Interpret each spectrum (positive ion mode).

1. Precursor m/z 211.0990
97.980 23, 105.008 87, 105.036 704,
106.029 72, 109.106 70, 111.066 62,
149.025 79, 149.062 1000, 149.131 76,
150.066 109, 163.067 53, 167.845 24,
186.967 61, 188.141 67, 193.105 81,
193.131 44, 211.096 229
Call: Ranked ion formulas (unconfirmed): C8H19O4S+ (score 0.09, explains 43%). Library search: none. Retention 4.1 min.

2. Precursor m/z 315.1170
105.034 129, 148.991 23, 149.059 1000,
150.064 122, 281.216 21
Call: Ranked ion formulas (unconfirmed): C13H19N2O7+ (score 0.16, explains 54%). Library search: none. Retention 5.4 min.

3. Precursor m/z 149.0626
105.017 41, 105.038 224 C4H9OS+, 105.899 11,
124.965 41, 149.062 1000 C6H13O2S+ (precursor)
Call: C6H13O2S+; most likely C6H12O2S as [M+H]+. No structure assigned. Retention 5.6 min.

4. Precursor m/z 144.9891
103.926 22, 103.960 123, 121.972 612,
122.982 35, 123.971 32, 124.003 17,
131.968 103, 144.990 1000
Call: Reads as inorganic or metal-containing ion. Retention 8.1 min.

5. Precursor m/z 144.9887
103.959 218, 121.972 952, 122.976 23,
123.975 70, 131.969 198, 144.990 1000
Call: Reads as inorganic or metal-containing ion. Retention 8.7 min.

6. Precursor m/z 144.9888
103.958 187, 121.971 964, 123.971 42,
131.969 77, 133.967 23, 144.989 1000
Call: Reads as inorganic or metal-containing ion. Retention 9.2 min.

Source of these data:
Mass spectrometer: maXis
Sample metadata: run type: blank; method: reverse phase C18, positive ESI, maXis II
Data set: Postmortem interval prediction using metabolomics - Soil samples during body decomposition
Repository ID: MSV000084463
